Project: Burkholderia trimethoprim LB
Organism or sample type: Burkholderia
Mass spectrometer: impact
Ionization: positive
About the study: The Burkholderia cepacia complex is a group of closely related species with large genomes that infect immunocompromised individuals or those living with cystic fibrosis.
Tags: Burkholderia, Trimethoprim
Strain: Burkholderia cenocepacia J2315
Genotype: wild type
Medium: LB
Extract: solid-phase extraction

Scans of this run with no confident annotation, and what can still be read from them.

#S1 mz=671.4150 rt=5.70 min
very strong (> 60 %): [473.2885]
strong (25–60 %): [70.0669; 217.1395; 245.1356 [C8H17N6O3+]; 263.1458 [C8H19N6O4+]; 360.2015; 376.2340; 474.2916]
medium (5–25 %): [86.0984; 98.0627; 120.0839; 126.0583; 167.1227; 171.1540; 195.1183; 211.1503; 213.1654; 229.1602; 279.1783; 342.1923 [C18H24N5O2+]; 361.2039; 377.2362]
ID: C35H55N6O7+; most likely C35H54N6O7 as [M+H]+. No structure assigned. Class: Polypeptides. This scan alone may not settle the call.
Possible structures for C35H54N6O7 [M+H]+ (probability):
- 0.46 CC(C)CC(NC(=O)C(Cc1ccccc1)NC(=O)C1CCCN1C(=O)C1CCCN1C(=O)C(NC(=O)C(N)C(C)C)C(C)C)C(=O)O
- 0.04 CCC(C)C(NC(=O)C(Cc1ccccc1)NC(=O)C1CCCN1C(=O)C1CCCN1C(=O)C(NC(=O)C(N)C(C)C)C(C)C)C(=O)O (in silico)
- 0.50 none of these

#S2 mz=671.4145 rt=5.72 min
very strong (> 60 %): [263.1459 [C8H19N6O4+]; 360.2012 [C17H30NO7+]; 473.2885]
strong (25–60 %): [70.0667; 120.0837; 217.1392; 245.1349 [C8H17N6O3+]; 376.2332; 474.2914]
medium (5–25 %): [72.0826; 86.0992; 126.0584; 167.1221; 185.1696; 195.1180; 213.1656; 229.1603; 264.1501; 279.1783; 342.1922; 361.2043; 377.2361]
ID: C35H55N6O7+; most likely C35H54N6O7 as [M+H]+. No structure assigned. Class: Polypeptides. This scan alone may not settle the call.
Possible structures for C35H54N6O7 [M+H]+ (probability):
- 0.46 CC(C)CC(NC(=O)C(Cc1ccccc1)NC(=O)C1CCCN1C(=O)C1CCCN1C(=O)C(NC(=O)C(N)C(C)C)C(C)C)C(=O)O
- 0.04 CCC(C)C(NC(=O)C(Cc1ccccc1)NC(=O)C1CCCN1C(=O)C1CCCN1C(=O)C(NC(=O)C(N)C(C)C)C(C)C)C(=O)O (in silico)
- 0.50 none of these

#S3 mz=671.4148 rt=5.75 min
very strong (> 60 %): [360.2009 [C17H30NO7+]; 473.2878]
strong (25–60 %): [70.0669; 120.0841; 217.1386; 245.1353 [C8H17N6O3+]; 263.1461 [C8H19N6O4+]; 376.2325 [C18H34NO7+]; 474.2898]
medium (5–25 %): [72.0824; 98.0625; 126.0582; 171.1550; 185.1699; 195.1181; 213.1650; 229.1611; 264.1488; 279.1777 [C9H23N6O4+]; 342.1907 [C17H28NO6+]; 361.2037; 377.2376]
ID: [M+H]+ of C35H54N6O7; a weak lead is CC(C)CC(NC(=O)C(Cc1ccccc1)NC(=O)C1CCCN1C(=O)C1CCCN1C(=O)C(NC(=O)C(N)C(C)C)C(C)C)C(=O)O or something close to it. Class: Polypeptides. This scan alone may not settle the call.
Possible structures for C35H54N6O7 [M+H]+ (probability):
- 0.51 CC(C)CC(NC(=O)C(Cc1ccccc1)NC(=O)C1CCCN1C(=O)C1CCCN1C(=O)C(NC(=O)C(N)C(C)C)C(C)C)C(=O)O
- 0.04 CCC(C)C(NC(=O)C(Cc1ccccc1)NC(=O)C1CCCN1C(=O)C1CCCN1C(=O)C(NC(=O)C(N)C(C)C)C(C)C)C(=O)O (in silico)
- 0.45 none of these

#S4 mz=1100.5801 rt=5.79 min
very strong (> 60 %): [594.3395]
strong (25–60 %): [365.2274; 595.3424]
medium (5–25 %): [217.1390; 230.1193; 245.1346; 263.1457 [C8H19N6O4+]; 337.2318; 360.2009 [C17H30NO7+]; 366.2307; 399.2128; 440.2611; 577.3134; 596.3450; 609.3548; 610.3581; 838.4670; 839.4698; 871.4927]
weak (≤ 5 %): [338.2350; 581.3598; 872.4956]
ID: C55H78N11O13+; most likely C55H77N11O13 as [M+H]+. No structure assigned. This scan alone may not settle the call.

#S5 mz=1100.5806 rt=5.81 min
very strong (> 60 %): [594.3388]
strong (25–60 %): [365.2273; 595.3423]
medium (5–25 %): [217.1390; 230.1193; 245.1344; 263.1456 [C8H19N6O4+]; 337.2317; 360.2006 [C17H30NO7+]; 366.2306; 399.2125; 440.2610; 577.3134; 596.3448; 609.3547; 610.3574; 838.4666; 839.4693; 871.4926]
weak (≤ 5 %): [338.2349; 581.3595; 872.4953]
ID: C55H78N11O13+; most likely C55H77N11O13 as [M+H]+. No structure assigned. This scan alone may not settle the call.

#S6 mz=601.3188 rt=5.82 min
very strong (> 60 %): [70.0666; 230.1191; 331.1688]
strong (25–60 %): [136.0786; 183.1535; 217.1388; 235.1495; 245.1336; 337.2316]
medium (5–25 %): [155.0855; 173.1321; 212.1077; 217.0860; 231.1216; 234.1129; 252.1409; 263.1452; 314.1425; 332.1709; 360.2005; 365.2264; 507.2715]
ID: By mass alone: 173.1321 C13H17+, 155.0855 C12H11+.

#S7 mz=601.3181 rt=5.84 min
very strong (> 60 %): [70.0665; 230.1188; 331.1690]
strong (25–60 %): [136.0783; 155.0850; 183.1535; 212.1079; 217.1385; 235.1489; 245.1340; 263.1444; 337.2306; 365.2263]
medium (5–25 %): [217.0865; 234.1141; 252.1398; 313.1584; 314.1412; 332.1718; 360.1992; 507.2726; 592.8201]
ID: By mass alone: 155.0850 C12H11+.

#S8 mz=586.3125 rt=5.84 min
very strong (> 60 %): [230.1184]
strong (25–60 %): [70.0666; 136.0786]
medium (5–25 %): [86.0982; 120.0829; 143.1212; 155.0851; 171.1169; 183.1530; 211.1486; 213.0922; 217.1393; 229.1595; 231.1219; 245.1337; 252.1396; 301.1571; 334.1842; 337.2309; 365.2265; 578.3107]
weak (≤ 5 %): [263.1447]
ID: By mass alone: 171.1169 C13H15+, 155.0851 C12H11+.
